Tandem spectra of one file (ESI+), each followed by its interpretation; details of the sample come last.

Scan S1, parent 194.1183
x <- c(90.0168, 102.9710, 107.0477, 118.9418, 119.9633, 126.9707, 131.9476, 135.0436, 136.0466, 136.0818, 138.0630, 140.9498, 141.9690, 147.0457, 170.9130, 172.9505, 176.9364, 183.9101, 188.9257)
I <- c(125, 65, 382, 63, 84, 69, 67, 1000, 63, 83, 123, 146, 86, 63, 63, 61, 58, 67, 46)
ann <- c(NA, NA, NA, NA, NA, NA, NA, "C8H7O2+ (C3H9N lost)", NA, NA, NA, NA, NA, NA, NA, NA, NA, NA, NA)
Composition C11H16NO2+; not identified further. This scan alone may not settle the call. (p = 0.97). It comes off at 57 s.

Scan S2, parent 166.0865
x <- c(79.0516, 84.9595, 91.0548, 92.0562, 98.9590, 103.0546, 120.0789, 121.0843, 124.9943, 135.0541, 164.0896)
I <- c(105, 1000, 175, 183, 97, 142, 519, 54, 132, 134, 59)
Ion formula probably C9H12NO2+. This scan alone may not settle the call. Some main peaks are unassigned, so the spectrum may be mixed. It comes off at 63 s.

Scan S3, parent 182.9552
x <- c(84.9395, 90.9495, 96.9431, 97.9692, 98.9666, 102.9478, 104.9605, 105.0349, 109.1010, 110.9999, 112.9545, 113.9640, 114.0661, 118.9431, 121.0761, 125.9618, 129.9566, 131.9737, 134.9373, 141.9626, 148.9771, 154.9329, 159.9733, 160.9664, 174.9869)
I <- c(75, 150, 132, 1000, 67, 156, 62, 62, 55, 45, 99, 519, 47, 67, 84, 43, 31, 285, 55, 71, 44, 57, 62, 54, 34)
Likely inorganic or metal-containing ion. (p = 0.65). It comes off at 80 s.

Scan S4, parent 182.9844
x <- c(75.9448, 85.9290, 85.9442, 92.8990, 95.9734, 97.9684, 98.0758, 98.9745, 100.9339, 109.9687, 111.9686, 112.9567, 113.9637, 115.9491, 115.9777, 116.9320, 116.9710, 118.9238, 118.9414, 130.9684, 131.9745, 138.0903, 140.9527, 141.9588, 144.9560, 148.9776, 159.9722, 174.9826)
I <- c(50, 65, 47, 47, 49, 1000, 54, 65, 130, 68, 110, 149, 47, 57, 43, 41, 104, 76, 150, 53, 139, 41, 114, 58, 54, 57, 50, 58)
Likely inorganic or metal-containing ion. (p = 0.65). It comes off at 82 s.

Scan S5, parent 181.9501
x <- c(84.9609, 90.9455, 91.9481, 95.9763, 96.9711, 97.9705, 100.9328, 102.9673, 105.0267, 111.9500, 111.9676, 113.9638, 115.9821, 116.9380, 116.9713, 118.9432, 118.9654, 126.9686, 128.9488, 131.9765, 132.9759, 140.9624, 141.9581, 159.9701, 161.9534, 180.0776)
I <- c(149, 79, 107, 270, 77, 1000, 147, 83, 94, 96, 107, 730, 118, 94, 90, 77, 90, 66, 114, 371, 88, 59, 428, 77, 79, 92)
Likely inorganic or metal-containing ion. (p = 0.80). It comes off at 85 s.

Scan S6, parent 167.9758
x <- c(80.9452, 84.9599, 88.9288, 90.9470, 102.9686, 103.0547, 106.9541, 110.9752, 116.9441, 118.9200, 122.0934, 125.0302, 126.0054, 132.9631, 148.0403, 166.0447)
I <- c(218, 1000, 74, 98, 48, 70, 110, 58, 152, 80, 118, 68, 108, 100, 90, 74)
Likely inorganic or metal-containing ion. (p = 0.65). It comes off at 89 s.

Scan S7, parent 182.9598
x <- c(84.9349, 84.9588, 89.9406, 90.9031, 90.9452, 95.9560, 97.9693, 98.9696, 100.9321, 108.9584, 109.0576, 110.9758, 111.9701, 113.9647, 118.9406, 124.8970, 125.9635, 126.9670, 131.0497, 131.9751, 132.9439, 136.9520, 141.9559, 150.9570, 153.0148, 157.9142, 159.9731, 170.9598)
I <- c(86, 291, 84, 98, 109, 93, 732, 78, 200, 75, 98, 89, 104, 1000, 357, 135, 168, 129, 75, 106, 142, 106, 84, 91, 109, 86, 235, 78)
Likely inorganic or metal-containing ion. (p = 0.65). It comes off at 109 s.

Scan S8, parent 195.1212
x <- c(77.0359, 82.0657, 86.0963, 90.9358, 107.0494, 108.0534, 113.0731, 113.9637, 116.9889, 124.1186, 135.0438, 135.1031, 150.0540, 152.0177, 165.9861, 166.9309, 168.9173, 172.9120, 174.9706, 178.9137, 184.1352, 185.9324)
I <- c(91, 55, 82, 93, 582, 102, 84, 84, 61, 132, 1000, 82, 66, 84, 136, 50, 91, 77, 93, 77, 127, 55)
Composition C11H16NO2+; not identified further. What was isolated is the M+1 isotope of that ion. (p = 0.93). It comes off at 110 s.

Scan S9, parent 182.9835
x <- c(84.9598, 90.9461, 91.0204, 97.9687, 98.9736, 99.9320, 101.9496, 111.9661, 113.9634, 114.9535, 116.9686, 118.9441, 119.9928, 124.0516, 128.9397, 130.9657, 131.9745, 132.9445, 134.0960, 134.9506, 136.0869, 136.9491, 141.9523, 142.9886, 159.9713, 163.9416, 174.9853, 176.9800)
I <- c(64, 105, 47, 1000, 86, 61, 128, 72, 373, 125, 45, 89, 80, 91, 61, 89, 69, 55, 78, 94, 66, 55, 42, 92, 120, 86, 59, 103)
Likely inorganic or metal-containing ion. (p = 0.65). It comes off at 117 s.

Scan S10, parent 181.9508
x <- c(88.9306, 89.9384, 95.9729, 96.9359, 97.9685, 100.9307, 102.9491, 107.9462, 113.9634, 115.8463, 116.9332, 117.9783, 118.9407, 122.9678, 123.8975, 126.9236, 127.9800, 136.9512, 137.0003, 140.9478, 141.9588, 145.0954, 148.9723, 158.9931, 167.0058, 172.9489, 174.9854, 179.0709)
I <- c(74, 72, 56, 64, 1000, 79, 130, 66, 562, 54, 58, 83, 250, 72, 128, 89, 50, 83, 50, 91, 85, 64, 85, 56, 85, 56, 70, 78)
Likely inorganic or metal-containing ion. (p = 0.65). It comes off at 119 s.

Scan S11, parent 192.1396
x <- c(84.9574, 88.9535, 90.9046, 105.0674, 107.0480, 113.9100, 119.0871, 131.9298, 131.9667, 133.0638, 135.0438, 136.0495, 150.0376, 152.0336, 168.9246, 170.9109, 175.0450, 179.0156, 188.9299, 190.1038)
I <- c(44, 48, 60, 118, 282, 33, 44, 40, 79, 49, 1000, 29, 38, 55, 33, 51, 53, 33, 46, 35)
Composition C12H18NO+; not identified further. This scan alone may not settle the call. Some main peaks are unassigned, so the spectrum may be mixed. It comes off at 140 s.

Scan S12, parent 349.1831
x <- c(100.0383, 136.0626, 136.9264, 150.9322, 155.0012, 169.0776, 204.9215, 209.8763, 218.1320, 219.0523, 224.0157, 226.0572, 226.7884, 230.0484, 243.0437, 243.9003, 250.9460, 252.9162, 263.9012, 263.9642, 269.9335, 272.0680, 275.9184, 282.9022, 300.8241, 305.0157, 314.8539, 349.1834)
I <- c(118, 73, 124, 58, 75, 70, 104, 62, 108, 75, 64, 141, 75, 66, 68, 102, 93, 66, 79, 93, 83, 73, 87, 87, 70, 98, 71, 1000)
Ion formula probably C18H23F2N4O+. This scan alone may not settle the call. It comes off at 145 s.

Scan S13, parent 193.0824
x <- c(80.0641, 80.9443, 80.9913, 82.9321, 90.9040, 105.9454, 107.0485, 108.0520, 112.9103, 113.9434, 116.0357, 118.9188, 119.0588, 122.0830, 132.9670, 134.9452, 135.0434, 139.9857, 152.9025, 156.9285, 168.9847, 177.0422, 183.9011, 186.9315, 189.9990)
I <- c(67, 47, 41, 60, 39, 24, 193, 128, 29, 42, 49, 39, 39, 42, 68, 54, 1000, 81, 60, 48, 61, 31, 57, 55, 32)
Ion formula probably C9H14NaO3+. This scan alone may not settle the call. It comes off at 154 s.

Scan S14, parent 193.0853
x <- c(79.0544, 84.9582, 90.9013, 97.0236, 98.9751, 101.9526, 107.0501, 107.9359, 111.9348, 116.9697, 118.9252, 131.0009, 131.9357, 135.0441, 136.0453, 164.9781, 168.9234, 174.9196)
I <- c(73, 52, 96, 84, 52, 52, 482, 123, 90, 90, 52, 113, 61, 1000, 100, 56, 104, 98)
ann <- c("C6H7+ (C5H6O3 lost)", NA, NA, NA, NA, NA, "C7H7O+ (C4H6O2 lost)", NA, NA, NA, NA, NA, NA, "C8H7O2+ (C3H6O lost)", NA, NA, NA, NA)
Composition C11H13O3+; not identified further. This scan alone may not settle the call. (p = 0.98). It comes off at 162 s.
Structure candidates for C11H12O3 [M+H]+, most likely first: Piperonyl acetone, CC(=O)CCc1ccc2c(c1)OCO2 0.25; 2,2-dimethyl-4H-1,3-benzodioxine-6-carbaldehyde, CC1(C)OCc2cc(C=O)ccc2O1 0.03; 2,2-dimethyl-5-phenyl-1,3-dioxolan-4-one, CC1(C)OC(=O)C(c2ccccc2)O1 0.03; not listed 0.69

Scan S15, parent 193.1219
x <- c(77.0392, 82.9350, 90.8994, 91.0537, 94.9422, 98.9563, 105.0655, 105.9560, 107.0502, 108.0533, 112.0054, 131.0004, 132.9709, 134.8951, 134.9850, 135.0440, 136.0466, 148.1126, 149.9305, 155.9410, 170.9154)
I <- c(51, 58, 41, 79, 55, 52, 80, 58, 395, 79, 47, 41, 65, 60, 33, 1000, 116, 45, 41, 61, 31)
ann <- c("C6H5+ (C6H12O2 lost)", NA, NA, "C7H7+ (C5H10O2 lost)", NA, NA, NA, NA, NA, NA, NA, NA, NA, NA, NA, "C8H7O2+ (C4H10 lost)", NA, NA, NA, NA, NA)
Ion C12H17O2+, likely [M+H]+ of C12H16O2; structure open. (p = 0.77). It comes off at 165 s.

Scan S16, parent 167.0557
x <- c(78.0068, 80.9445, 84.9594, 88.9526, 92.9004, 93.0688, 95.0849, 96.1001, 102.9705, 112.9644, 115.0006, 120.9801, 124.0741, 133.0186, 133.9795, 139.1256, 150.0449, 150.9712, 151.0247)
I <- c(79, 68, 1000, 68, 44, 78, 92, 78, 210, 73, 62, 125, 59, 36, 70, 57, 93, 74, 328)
Ion formula probably C5H11O6+. This scan alone may not settle the call. Some main peaks are unassigned, so the spectrum may be mixed. It comes off at 175 s.

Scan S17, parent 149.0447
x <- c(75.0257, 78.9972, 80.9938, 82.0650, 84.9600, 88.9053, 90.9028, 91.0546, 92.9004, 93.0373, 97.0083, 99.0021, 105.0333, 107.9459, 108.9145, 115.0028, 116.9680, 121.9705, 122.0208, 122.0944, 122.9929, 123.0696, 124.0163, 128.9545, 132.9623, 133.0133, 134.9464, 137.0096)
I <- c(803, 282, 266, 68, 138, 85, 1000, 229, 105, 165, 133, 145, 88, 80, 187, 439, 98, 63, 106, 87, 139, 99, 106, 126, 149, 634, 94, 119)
Ion formula probably C5H9O5+. This scan alone may not settle the call. Some main peaks are unassigned, so the spectrum may be mixed. It comes off at 176 s.

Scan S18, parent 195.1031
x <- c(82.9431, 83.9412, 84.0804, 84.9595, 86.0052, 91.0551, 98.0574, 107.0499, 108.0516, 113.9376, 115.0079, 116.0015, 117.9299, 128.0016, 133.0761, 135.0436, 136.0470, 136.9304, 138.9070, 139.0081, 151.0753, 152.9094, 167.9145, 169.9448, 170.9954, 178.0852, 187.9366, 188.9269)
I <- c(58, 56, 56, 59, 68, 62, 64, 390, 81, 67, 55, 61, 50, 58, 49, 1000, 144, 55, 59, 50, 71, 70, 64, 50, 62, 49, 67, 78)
Small ions: 107.0499 C7H7O+, 91.0551 C7H7+. It comes off at 207 s.

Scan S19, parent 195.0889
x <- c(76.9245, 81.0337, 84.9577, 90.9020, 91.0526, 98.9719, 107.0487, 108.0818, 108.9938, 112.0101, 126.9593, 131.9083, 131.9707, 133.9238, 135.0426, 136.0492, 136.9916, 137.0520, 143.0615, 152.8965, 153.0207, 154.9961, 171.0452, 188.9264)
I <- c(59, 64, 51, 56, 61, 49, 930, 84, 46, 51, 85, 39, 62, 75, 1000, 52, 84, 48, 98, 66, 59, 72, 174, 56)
ann <- c(NA, "C5H5O+ (C3H6N4O lost)", NA, NA, NA, NA, NA, NA, NA, NA, NA, NA, NA, NA, "C6H5N3O+•", NA, NA, NA, NA, NA, NA, NA, NA, NA)
Ion formula probably C8H11N4O2+. This scan alone may not settle the call. (p = 0.70). It comes off at 216 s.

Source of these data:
Mass spectrometer: maXis
Study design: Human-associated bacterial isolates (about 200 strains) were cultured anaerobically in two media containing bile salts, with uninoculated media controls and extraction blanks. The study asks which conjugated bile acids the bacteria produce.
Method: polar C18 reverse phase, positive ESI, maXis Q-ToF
Run type: blank
Study: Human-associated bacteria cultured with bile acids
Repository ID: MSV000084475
